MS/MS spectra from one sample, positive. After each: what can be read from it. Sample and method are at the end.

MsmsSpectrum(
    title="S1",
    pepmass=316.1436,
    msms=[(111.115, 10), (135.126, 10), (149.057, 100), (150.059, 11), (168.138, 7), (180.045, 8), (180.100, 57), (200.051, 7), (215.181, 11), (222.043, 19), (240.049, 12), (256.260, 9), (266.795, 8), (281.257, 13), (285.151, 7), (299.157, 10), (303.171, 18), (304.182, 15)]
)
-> Low-mass fragments fit 111.115 C8H15+. RT = 3.8 min

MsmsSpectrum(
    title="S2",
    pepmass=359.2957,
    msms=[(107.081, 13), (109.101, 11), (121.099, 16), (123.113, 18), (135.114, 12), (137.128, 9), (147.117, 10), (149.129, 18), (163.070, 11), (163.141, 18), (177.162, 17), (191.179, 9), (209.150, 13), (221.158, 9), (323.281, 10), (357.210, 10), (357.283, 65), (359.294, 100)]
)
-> Tentative composition C24H39O2+. RT = 3.9 min

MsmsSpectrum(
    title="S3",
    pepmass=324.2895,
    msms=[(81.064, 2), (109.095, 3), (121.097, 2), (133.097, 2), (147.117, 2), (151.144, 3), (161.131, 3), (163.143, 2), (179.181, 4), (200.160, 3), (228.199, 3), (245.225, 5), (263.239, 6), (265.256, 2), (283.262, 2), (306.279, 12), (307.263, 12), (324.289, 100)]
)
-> Ion formula C20H38NO2+; adduct and structure open. RT = 4.8 min

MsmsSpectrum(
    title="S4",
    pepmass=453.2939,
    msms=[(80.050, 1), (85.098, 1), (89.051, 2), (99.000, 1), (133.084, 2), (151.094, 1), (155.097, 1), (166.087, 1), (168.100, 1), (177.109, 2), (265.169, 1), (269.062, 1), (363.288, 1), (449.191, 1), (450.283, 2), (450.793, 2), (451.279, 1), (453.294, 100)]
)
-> Low-mass fragments fit 80.050 C5H6N+. RT = 4.8 min

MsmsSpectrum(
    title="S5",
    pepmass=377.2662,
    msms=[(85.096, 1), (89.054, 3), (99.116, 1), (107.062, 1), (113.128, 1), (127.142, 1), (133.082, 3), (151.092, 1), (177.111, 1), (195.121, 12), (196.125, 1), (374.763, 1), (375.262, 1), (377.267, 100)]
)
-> Tentative composition C23H37O4+. This spectrum alone may not be enough to confirm it. RT = 5.0 min

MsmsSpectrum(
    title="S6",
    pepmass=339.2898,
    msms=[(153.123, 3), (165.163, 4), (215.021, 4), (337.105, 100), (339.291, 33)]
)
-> Ion formula C21H39O3+; adduct and structure open. Another ion of the same compound would help confirm this. Some main peaks are unassigned, so the spectrum may be mixed. RT = 5.2 min

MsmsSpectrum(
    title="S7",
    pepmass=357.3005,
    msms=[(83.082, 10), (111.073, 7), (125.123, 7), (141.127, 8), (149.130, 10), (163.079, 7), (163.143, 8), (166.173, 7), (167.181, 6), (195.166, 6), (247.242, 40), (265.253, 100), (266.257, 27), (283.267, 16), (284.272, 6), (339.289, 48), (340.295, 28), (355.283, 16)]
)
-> Likely formula C21H40O4 ([M+H]+, ion C21H41O4+). Estimated probability 0.81. RT = 5.3 min.
Assigned peaks: 339.289 C21H39O3+ loss of H2O; 265.253 C18H33O+ loss of C3H8O3; 247.242 C18H31+ loss of C3H10O4; 141.127 C9H17O+

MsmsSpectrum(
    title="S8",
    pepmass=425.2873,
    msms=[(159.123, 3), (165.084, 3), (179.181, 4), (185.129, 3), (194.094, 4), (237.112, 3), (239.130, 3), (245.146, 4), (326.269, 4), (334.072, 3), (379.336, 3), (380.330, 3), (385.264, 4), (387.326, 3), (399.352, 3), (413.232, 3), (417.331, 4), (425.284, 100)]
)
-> Tentative composition C22H42NaO6+. Another ion of the same compound would help confirm this. RT = 5.3 min

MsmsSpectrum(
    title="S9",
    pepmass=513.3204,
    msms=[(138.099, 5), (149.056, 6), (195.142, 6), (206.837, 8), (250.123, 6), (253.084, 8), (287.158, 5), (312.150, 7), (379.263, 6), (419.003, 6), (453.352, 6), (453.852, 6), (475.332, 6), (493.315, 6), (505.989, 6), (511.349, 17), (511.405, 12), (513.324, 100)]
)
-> Losses from the precursor: HF to 493.315. RT = 5.4 min

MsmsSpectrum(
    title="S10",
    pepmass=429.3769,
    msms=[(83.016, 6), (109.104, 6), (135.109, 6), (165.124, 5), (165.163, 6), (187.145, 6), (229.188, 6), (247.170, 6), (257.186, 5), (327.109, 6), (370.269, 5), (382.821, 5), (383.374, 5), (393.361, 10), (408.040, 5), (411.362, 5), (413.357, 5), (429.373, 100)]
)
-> Tentative composition C29H49O2+. This scan alone may not settle the call. RT = 6.2 min

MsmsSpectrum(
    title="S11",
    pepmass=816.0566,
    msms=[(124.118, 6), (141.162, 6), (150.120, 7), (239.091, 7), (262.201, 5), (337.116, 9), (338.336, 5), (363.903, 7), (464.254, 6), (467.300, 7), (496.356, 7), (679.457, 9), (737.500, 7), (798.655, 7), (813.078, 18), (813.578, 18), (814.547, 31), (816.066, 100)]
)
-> Low-mass fragments fit 141.162 C10H21+. RT = 6.3 min

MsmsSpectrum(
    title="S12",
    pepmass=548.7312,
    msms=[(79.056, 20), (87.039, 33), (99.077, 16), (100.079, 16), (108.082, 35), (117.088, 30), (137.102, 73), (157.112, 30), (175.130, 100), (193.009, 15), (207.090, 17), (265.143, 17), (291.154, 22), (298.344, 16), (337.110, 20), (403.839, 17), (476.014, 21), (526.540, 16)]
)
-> Low-mass fragments fit 108.082 C7H10N+. RT = 6.5 min

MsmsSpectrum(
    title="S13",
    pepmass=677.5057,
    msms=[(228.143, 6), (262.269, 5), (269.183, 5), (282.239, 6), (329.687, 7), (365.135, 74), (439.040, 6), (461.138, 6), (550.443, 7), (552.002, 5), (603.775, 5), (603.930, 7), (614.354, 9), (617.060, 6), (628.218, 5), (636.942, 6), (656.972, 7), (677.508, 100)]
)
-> Tentative composition C37H70N2NaO7+. This scan alone may not settle the call. RT = 6.7 min

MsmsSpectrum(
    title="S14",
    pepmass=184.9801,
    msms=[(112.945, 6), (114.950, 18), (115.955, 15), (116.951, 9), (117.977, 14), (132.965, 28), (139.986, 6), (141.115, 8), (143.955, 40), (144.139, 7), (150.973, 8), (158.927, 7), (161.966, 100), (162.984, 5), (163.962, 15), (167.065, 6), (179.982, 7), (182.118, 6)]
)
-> Reads as inorganic or metal-containing ion. Estimated probability 0.80. RT = 6.9 min

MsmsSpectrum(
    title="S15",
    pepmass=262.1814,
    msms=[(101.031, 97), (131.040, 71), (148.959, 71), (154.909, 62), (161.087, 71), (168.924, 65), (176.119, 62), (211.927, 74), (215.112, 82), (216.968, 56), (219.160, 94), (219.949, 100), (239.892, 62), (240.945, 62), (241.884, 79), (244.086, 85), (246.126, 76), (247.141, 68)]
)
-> Tentative composition C16H24NO2+. This scan alone may not settle the call. RT = 7.5 min

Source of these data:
Species: Homo sapiens
Acquired on: maXis
Sample: clinical group: healthy; material: feces
Data set: DrugMetabolism
Keywords: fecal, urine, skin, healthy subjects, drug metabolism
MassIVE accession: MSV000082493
